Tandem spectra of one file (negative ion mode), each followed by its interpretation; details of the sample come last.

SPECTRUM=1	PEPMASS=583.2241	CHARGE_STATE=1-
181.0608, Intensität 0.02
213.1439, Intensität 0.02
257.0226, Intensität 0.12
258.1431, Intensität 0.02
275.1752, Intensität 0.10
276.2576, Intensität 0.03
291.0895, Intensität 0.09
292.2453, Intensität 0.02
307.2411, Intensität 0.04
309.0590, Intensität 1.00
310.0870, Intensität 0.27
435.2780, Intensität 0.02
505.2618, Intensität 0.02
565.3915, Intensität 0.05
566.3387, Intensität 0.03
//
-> Formula candidates: C30H36FN4O3S2- (score 0.15, explains 82%). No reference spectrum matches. Eluted at 3621 s. Collision energy 35.

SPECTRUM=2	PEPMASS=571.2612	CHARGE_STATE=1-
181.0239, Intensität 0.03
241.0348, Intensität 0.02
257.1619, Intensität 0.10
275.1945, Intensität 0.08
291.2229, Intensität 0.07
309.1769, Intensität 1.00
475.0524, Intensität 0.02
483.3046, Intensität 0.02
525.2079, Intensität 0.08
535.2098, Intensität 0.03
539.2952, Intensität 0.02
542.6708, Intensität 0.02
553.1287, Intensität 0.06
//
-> Formula candidates: C32H38F3N2O2S- (score 0.39, explains 65%). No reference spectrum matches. Eluted at 3866 s. Collision energy 35.

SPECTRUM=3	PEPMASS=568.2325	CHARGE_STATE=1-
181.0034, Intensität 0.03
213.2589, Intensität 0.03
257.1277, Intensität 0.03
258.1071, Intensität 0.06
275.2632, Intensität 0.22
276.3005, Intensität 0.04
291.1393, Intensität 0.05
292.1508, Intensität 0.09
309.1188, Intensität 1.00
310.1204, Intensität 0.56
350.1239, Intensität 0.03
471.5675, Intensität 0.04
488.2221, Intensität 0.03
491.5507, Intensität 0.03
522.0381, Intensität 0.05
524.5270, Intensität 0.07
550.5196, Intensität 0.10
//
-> Formula candidates: C26H38N3O9S- (score 0.22, explains 68%). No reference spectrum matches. Eluted at 3778 s. Collision energy 35.

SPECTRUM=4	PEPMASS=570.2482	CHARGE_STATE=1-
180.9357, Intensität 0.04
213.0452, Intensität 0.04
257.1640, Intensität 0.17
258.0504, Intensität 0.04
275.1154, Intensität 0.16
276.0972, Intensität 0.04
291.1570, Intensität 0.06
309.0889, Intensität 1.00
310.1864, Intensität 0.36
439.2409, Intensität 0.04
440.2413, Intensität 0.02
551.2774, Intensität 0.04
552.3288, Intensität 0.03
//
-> Formula candidates: C26H40N3O9S- (score 0.11, explains 87%). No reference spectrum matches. Eluted at 3627 s. Collision energy 35.

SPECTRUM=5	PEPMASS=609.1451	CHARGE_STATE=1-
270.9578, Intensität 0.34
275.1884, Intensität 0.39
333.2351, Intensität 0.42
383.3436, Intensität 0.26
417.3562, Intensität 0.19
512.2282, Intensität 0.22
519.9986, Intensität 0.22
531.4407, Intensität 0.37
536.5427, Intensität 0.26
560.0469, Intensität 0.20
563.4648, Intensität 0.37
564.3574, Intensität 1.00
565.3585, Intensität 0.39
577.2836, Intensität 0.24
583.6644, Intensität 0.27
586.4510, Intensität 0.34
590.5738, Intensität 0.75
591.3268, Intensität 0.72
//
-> Ion formula probably C27H29O16-. Much of the strong signal is not assigned to this ion. Eluted at 3269 s. Collision energy 35.

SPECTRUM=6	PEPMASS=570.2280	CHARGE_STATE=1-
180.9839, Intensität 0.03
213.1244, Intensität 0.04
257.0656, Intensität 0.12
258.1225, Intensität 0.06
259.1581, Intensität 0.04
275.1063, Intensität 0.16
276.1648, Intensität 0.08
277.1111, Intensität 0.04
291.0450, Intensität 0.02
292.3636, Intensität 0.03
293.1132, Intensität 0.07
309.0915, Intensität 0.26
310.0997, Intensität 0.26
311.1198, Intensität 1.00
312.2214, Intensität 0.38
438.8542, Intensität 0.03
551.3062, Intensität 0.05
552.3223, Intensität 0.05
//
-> Formula candidates: C29H36N3O7S- (score 0.14, explains 85%). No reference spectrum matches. Eluted at 3744 s. Collision energy 35.

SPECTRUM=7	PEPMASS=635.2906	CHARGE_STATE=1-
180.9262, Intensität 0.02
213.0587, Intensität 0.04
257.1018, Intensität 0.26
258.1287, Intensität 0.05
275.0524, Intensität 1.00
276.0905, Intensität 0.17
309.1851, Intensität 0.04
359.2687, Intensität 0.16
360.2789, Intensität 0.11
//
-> Formula candidates: C23H48N4O14P- (score 0.53, explains 90%). Assuming C23H48N4O14P-: peaks explained: 275.0524 C9H11N2O8-, 258.1287 C19H16N-, 257.1018 C6H18N4O5P-. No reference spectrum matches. Eluted at 4041 s. Collision energy 35.

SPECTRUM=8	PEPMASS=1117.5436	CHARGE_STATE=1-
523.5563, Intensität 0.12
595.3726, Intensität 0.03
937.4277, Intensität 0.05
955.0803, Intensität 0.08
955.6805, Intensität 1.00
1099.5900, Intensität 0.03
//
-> Ion formula probably C54H85O24-. Much of the strong signal is not assigned to this ion. Eluted at 3255 s. Collision energy 35.

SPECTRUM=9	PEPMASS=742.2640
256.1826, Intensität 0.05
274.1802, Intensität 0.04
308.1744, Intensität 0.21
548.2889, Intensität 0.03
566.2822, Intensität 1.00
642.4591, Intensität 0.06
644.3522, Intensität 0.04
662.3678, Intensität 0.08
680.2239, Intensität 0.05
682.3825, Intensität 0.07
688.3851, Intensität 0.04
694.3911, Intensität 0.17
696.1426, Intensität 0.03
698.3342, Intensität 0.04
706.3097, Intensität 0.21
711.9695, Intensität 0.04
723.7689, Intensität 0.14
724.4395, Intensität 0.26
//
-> Formula: undetermined. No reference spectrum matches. Eluted at 3312 s. Collision energy 35.

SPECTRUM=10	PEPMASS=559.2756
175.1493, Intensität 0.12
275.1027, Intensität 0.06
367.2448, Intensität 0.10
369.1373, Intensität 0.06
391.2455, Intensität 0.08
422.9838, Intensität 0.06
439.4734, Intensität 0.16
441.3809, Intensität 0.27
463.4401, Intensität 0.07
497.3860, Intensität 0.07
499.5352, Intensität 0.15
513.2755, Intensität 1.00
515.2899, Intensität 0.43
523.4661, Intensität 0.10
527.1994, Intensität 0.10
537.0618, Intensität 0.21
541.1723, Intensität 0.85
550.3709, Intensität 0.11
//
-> Ion formula probably C27H43O12-. Much of the strong signal is not assigned to this ion. Eluted at 3606 s. Collision energy 35.

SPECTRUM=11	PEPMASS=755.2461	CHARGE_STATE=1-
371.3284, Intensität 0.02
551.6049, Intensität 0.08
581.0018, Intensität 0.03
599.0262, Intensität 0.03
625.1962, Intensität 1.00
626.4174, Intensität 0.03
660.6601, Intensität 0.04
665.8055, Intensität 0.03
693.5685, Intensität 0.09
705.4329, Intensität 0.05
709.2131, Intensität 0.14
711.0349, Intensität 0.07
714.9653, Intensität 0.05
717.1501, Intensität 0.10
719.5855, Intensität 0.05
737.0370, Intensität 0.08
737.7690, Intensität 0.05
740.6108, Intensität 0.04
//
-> Formula candidates: C40H39N2O13- (score 0.19, explains 22%). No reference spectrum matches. Eluted at 4101 s. Collision energy 35.

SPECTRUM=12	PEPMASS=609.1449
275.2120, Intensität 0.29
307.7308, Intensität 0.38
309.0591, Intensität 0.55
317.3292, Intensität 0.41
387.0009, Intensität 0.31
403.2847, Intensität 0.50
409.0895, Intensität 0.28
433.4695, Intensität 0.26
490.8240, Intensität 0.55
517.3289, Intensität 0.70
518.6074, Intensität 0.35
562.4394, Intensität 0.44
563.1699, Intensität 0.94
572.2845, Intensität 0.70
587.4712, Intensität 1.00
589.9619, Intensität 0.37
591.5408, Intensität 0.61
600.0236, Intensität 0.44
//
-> Ion formula probably C27H29O16-. Much of the strong signal is not assigned to this ion. Eluted at 3443 s. Collision energy 35.

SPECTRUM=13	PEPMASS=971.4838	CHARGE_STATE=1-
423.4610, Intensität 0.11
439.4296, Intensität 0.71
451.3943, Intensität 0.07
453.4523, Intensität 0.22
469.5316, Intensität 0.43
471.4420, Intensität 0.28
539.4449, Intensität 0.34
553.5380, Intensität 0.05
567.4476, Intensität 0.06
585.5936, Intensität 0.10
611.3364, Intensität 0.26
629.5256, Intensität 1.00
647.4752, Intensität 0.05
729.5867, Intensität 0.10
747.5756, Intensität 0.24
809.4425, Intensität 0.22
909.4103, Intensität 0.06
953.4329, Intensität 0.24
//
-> Ion formula probably C48H75O20-. Eluted at 3635 s. Collision energy 35.

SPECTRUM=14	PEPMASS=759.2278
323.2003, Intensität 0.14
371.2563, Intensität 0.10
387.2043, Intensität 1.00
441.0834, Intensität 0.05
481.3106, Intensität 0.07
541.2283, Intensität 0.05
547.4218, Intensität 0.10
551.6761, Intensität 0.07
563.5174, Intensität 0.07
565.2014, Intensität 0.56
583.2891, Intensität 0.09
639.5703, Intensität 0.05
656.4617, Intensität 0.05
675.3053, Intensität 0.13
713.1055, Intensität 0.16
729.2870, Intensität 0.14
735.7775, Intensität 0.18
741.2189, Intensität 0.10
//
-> Precursor loses H2O to 741.2189. Formula candidates: C32H43N2O17S- (score 0.40, explains 53%). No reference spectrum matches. Eluted at 3991 s. Collision energy 35.

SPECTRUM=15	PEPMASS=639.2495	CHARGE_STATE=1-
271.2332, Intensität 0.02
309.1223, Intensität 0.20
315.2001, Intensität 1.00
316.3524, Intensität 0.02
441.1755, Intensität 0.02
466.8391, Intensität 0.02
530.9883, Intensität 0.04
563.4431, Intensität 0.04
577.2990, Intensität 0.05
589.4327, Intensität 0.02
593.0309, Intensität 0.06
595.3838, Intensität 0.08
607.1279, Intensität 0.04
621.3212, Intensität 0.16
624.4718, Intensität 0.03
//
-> Formula candidates: C38H37F2N2O3S- (score 0.18, explains 45%). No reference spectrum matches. Eluted at 3948 s. Collision energy 35.

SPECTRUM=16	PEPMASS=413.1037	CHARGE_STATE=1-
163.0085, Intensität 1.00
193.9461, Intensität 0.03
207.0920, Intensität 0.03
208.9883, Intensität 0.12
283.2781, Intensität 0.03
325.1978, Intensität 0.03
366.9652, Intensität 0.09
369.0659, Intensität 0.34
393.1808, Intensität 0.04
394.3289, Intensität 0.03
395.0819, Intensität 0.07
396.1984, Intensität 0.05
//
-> Formula: undetermined. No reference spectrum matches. Eluted at 3276 s. Collision energy 35.

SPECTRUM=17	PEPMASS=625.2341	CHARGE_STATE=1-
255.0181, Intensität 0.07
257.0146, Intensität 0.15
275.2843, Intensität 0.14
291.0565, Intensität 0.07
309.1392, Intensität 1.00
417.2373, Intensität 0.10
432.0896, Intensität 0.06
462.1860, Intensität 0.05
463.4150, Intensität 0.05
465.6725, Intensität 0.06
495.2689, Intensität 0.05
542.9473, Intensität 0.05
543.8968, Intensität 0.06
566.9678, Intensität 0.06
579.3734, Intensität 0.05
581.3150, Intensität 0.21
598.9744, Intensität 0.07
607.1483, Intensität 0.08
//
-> Formula candidates: C20H42N4O16P- (score 0.10, explains 47%). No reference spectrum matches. Eluted at 3389 s. Collision energy 35.

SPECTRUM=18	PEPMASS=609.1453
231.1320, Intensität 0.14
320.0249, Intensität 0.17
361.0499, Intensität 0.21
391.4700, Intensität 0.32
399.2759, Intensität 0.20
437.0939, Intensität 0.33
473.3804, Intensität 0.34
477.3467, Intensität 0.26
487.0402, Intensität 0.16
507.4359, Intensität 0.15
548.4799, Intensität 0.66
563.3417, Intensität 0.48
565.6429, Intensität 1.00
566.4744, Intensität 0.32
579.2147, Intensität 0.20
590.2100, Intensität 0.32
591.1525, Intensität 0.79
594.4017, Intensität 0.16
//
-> Ion formula probably C27H29O16-. Much of the strong signal is not assigned to this ion. Eluted at 3324 s. Collision energy 35.

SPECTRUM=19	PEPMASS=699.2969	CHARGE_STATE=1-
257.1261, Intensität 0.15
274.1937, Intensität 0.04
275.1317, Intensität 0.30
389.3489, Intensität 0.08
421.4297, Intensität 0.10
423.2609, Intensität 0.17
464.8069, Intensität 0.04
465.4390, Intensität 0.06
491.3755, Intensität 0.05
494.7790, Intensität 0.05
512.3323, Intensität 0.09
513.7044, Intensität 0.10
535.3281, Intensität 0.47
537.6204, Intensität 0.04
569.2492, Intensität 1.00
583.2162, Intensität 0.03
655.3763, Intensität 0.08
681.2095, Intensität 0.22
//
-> Formula: undetermined. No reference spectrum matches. Eluted at 3421 s. Collision energy 35.

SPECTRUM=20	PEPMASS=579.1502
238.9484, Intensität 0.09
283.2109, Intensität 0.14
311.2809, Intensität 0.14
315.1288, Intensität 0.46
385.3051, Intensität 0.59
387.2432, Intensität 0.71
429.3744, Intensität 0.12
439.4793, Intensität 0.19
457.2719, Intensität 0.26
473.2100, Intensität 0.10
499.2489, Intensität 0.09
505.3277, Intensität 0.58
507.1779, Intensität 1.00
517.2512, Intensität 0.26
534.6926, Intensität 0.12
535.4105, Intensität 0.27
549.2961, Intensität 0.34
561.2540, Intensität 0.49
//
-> Ion formula probably C30H27O12-. Much of the strong signal is not assigned to this ion. Eluted at 3444 s. Collision energy 35.

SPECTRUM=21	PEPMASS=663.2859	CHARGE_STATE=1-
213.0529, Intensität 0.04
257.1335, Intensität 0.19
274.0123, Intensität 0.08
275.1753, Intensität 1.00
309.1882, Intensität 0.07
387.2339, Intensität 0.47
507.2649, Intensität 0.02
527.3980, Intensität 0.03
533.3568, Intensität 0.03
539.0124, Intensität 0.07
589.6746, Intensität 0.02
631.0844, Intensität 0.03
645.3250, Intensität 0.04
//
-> Formula candidates: C38H42F3N2O3S- (score 0.48, explains 67%). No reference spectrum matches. Eluted at 3625 s. Collision energy 35.

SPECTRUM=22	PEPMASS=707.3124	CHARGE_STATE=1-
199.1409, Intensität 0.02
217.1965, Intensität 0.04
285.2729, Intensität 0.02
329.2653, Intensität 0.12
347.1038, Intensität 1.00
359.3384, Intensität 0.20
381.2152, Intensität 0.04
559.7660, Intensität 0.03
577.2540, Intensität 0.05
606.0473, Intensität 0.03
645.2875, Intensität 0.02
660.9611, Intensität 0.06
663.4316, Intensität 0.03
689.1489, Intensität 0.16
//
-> Formula candidates: C43H45F2N2O3S- (score 0.24, explains 59%); C40H46F3N2O4S- (score 0.19, explains 59%). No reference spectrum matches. Eluted at 3992 s. Collision energy 35.

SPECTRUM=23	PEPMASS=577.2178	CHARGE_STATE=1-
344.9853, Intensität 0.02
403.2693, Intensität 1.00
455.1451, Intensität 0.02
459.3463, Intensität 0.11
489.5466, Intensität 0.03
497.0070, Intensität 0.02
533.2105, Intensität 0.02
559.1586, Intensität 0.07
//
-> Formula candidates: C32H34FN2O5S- (score 0.99, explains 41%). Top candidate: [M-H]- of C32H35FN2O5S. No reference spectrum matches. Eluted at 3951 s. Collision energy 35.

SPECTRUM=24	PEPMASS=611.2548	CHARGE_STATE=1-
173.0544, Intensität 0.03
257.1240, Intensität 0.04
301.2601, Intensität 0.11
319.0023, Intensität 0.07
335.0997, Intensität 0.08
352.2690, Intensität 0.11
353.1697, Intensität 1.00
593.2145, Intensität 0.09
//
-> Formula candidates: C31H39N4O7S- (score 0.11, explains 74%). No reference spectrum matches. Eluted at 3801 s. Collision energy 35.

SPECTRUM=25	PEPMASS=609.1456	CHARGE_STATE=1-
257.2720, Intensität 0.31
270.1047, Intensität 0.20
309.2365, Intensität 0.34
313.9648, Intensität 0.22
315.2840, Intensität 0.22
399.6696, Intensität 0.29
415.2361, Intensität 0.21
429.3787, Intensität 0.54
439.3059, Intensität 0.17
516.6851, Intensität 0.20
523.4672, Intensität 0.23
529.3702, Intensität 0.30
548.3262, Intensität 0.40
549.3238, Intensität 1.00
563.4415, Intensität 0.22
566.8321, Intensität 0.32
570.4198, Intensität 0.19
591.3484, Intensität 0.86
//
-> Ion formula probably C27H29O16-. Much of the strong signal is not assigned to this ion. Eluted at 3216 s. Collision energy 35.

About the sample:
Listed for the study as a whole: Petroselinum crispum, blank sample
MS platform: LTQ-FT (Thermo Fisher Scientific)
Sample metadata: organism: Petroselinum crispum; tissue: root; treatment: cultivation shelf grown, 15N labeled; cultivar: Paramount
Data set: LC-MS analysis of parsley
